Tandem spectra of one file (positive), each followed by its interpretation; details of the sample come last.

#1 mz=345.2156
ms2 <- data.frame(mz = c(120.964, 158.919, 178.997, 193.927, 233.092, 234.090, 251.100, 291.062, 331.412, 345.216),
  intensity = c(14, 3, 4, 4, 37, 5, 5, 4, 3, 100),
  label = c(NA, NA, NA, NA, "C8H19NaO4P+", NA, NA, NA, NA, "precursor"))
Result: [M+Na]+ of C16H35O4P; best candidate, uncertain: Bis(2-ethylhexyl) phosphate, CCCCC(CC)COP(=O)(O)OCC(CC)CCCC. RT 467 s.
Candidates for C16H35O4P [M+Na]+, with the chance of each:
- Bis(2-ethylhexyl) phosphate, CCCCC(CC)COP(=O)(O)OCC(CC)CCCC 0.58
- none of these 0.42

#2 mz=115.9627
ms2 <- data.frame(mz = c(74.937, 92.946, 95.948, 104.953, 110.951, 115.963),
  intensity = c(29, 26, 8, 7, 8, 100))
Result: Reads as inorganic or metal-containing ion. RT 739 s.

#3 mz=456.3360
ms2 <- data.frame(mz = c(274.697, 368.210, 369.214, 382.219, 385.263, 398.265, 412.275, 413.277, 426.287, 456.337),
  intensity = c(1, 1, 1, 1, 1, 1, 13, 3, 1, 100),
  label = c(NA, NA, NA, NA, "C27H33N2+ (C4H9N lost)", NA, "C28H34N3+ (C3H8 lost)", NA, "C29H36N3+ (C2H6 lost)", "precursor"))
Result: [M]+ of C31H42N3; best candidate, uncertain: ethyl violet, CCN(CC)c1ccc(C(=C2C=CC(=[N+](CC)CC)C=C2)c2ccc(N(CC)CC)cc2)cc1. A better scan would help confirm this. RT 511 s.
Candidates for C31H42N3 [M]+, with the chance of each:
- ethyl violet, CCN(CC)c1ccc(C(=C2C=CC(=[N+](CC)CC)C=C2)c2ccc(N(CC)CC)cc2)cc1 0.68
- none of these 0.32

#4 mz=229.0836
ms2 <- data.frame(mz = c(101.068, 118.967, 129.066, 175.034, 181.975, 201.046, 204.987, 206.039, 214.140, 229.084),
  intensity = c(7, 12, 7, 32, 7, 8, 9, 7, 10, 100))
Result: Composition C14H13O3+; not identified further. A better scan would help confirm this. RT 654 s.

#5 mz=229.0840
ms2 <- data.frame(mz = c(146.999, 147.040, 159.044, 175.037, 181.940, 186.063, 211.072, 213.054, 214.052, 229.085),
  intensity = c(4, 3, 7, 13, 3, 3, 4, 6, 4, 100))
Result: Ion formula probably C14H13O3+. A better scan would help confirm this. RT 392 s.

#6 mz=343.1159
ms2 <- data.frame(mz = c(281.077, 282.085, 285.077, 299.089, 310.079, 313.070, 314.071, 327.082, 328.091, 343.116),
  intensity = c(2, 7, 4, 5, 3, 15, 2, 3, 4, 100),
  label = c(NA, NA, "C16H13O5+ (C3H6O lost)", "C17H15O5+ (C2H4O lost)", NA, "C17H13O6+ (C2H6 lost)", NA, NA, NA, "precursor"))
Result: C19H19O6+; most likely C19H18O6 as [M+H]+. No structure assigned. A better scan would help confirm this. RT 320 s.

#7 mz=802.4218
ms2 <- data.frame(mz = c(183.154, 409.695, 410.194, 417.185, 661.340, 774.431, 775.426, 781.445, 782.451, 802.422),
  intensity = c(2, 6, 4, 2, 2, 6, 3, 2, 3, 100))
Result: Composition C39H57N9NaO8+; not identified further. Another ion of the same compound would help confirm this. RT 284 s.

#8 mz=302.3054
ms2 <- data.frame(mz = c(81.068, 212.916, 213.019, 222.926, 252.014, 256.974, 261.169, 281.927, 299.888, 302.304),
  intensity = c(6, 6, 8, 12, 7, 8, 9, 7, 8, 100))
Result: Ion formula probably C18H40NO2+. RT 378 s.

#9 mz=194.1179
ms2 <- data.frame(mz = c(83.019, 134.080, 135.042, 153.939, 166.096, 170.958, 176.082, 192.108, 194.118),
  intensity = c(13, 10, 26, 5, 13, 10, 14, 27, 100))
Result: Ion formula probably C11H16NO2+. RT 639 s.

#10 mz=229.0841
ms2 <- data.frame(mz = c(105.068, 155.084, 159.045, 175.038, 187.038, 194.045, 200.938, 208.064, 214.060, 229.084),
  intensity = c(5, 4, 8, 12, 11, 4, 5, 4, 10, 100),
  label = c(NA, NA, "C10H7O2+ (C4H6O lost)", "C10H7O3+ (C4H6 lost)", "C11H7O3+ (C3H6 lost)", NA, NA, NA, NA, "precursor"))
Result: C14H13O3+; most likely C14H12O3 as [M+H]+. No structure assigned. A better scan would help confirm this. RT 425 s.
Candidates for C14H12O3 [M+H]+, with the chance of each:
- Seselin, CC1(C)C=Cc2c(ccc3ccc(=O)oc23)O1 0.17
- Xanthyletin, CC1(C)C=Cc2cc3ccc(=O)oc3cc2O1 0.10
- none of these 0.73

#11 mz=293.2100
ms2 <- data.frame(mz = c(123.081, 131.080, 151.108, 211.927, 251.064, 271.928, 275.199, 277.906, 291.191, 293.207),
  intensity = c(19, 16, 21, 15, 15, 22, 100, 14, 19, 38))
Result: Ion formula probably C18H29O3+. Much of the strong signal is not assigned to this ion. RT 389 s.

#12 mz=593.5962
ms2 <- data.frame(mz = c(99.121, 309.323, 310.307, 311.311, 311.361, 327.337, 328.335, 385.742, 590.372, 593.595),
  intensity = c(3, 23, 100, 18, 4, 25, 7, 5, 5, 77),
  label = c(NA, NA, "C20H40NO+", NA, NA, "C20H43N2O+", NA, NA, NA, "precursor"))
Result: Ion formula probably C38H77N2O2+. The call may need more than this one scan. RT 780 s.
Candidates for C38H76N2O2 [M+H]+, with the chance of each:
- CCCCCCCCCCCCCCCCCC(=O)NCCNC(=O)CCCCCCCCCCCCCCCCC 0.39
- none of these 0.61

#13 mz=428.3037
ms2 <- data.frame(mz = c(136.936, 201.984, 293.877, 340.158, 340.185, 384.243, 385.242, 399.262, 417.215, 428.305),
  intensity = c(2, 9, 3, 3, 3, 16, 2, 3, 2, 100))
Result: Ion formula probably C29H38N3+. A better scan would help confirm this. RT 466 s.

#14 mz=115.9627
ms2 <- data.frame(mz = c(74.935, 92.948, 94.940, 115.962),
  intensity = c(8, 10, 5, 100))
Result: Reads as inorganic or metal-containing ion. RT 667 s.

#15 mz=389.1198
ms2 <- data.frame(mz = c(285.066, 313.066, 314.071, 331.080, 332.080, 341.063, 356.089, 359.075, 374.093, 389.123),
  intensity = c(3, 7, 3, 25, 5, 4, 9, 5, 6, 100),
  label = c(NA, NA, NA, "C17H15O7+ (C3H6O lost)", NA, "C18H13O7+ (C2H8O lost)", NA, "C18H15O8+ (C2H6 lost)", NA, "precursor"))
Result: Tentatively Artemetin, COc1ccc(-c2oc3cc(OC)c(OC)c(O)c3c(=O)c2OC)cc1OC or a related isomer (C20H20O8, [M+H]+). Likely class: Flavonoids. A better scan would help confirm this. RT 321 s.
Candidates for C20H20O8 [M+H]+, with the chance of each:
- Artemetin, COc1ccc(-c2oc3cc(OC)c(OC)c(O)c3c(=O)c2OC)cc1OC 0.23
- COc1ccc(-c2oc3c(OC)c(OC)cc(OC)c3c(=O)c2O)cc1OC 0.03
- none of these 0.74

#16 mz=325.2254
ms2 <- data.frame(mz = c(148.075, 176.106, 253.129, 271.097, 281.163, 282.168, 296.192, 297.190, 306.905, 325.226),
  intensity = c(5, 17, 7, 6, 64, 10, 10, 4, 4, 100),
  label = c("C9H10NO+", "C11H14NO+", NA, NA, "C18H21N2O+ (C3H8 lost)", NA, NA, NA, NA, "precursor"))
Result: Ion formula probably C21H29N2O+. Likely class: Benzene and substituted derivatives. RT 437 s.

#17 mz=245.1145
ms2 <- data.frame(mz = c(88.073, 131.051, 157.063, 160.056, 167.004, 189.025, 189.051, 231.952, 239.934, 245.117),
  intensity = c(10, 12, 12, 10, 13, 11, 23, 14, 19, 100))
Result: Precursor loses C4H8 to 189.051. No confident formula. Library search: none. RT 333 s.

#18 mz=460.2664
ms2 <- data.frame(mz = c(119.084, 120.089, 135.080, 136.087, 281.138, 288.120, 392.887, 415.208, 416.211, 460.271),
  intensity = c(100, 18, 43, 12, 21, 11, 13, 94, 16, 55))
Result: Precursor loses C2H7N to 415.208. No confident formula. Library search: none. RT 363 s.

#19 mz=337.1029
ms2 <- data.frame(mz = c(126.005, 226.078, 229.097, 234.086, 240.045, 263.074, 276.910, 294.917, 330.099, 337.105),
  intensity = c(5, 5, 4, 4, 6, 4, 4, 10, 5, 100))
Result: Ion formula probably C18H18NaO5+. Another ion of the same compound would help confirm this. RT 279 s.

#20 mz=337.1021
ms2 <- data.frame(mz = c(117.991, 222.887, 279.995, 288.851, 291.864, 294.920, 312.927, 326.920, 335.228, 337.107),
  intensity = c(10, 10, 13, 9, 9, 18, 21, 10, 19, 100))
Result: Ion formula probably C18H18NaO5+. Another ion of the same compound would help confirm this. RT 381 s.

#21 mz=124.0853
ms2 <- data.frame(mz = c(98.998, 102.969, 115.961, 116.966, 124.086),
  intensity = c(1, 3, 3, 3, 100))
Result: Reads as inorganic or metal-containing ion. A better scan would help confirm this. RT 632 s.

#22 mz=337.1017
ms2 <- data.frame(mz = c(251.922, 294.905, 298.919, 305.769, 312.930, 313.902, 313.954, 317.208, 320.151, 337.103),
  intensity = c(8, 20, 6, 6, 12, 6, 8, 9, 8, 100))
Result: Ion formula probably C18H18NaO5+. Another ion of the same compound would help confirm this. RT 343 s.

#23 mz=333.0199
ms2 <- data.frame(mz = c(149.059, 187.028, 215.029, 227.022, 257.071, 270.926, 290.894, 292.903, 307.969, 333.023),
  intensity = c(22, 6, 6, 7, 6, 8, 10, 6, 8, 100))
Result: Composition C14H9ClF2N2NaO2+; not identified further. Another ion of the same compound would help confirm this. RT 370 s.

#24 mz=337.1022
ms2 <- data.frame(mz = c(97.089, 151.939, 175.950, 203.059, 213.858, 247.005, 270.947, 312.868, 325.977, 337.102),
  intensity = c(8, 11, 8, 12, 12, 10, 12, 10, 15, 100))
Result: Ion formula probably C18H18NaO5+. A better scan would help confirm this. RT 640 s.

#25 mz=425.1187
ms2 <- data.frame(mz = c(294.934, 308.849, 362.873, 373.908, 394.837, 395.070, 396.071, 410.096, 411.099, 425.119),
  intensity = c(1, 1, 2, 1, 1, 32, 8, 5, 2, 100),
  label = c(NA, NA, NA, NA, NA, "C19H16NaO8+ (C2H6 lost)", NA, NA, NA, "precursor"))
Result: C21H22NaO8+; most likely C21H22O8 as [M+Na]+. No structure assigned. A better scan would help confirm this. RT 314 s.

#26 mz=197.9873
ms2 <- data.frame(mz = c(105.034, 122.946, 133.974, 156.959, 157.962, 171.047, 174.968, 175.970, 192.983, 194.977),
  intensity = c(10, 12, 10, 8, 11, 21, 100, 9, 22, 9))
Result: Reads as inorganic or metal-containing ion. A better scan would help confirm this. RT 564 s.

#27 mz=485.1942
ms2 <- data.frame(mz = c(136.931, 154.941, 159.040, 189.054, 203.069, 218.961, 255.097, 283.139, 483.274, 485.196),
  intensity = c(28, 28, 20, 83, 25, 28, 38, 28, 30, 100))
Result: Ion formula probably C30H29O6+. A better scan would help confirm this. Much of the strong signal is not assigned to this ion. RT 471 s.

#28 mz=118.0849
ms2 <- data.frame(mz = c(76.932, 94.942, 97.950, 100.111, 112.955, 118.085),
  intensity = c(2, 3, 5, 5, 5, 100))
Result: Reads as inorganic or metal-containing ion. A better scan would help confirm this. RT 624 s.

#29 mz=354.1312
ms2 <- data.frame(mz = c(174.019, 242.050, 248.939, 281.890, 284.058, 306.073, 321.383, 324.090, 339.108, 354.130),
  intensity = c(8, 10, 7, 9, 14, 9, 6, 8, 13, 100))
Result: Composition C20H20NO5+; not identified further. A better scan would help confirm this. RT 396 s.

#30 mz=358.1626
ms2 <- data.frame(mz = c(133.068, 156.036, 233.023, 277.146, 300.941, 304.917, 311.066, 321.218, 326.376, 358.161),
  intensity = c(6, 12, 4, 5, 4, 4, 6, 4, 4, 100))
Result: Ion formula probably C20H24NO5+. A better scan would help confirm this. RT 376 s.

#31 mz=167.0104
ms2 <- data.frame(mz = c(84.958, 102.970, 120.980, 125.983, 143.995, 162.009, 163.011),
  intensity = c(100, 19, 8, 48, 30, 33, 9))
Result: Reads as inorganic or metal-containing ion. RT 333 s.

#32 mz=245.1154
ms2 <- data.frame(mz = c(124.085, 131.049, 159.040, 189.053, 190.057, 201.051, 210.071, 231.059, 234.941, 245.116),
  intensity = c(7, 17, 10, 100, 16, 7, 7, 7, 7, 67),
  label = c(NA, "C9H7O+", NA, "C11H9O3+ (C4H8 lost)", NA, NA, NA, NA, NA, "precursor"))
Result: C15H17O3+; most likely C15H16O3 as [M+H]+. No structure assigned. A better scan would help confirm this. RT 379 s.
Candidates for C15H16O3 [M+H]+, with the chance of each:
- Osthole, COc1ccc2ccc(=O)oc2c1CC=C(C)C 0.31
- none of these 0.69

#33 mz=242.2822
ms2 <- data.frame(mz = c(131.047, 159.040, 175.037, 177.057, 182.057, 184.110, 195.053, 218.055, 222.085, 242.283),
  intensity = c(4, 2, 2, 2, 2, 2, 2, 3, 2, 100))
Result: Ion formula probably C16H36N+. A better scan would help confirm this. RT 442 s.

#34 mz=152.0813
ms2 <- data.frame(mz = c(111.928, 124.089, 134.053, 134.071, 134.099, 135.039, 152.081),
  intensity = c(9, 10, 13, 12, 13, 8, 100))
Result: Ion formula probably C7H10N3O+. A better scan would help confirm this. RT 754 s.

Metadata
Species: Citrus sinensis
Instrument: maXis 4G
Preparation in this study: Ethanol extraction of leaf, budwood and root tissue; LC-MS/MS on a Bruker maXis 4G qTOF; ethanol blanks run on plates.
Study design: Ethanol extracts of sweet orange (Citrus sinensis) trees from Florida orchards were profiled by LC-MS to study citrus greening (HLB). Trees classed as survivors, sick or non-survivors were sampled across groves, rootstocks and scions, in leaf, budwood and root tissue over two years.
Extract: ethanol
Material: Budwood
Disease rating: 2
Strain: Parson Brown scion
Genotype: rootstock Sour Orange
Setting: orchard grove
Title: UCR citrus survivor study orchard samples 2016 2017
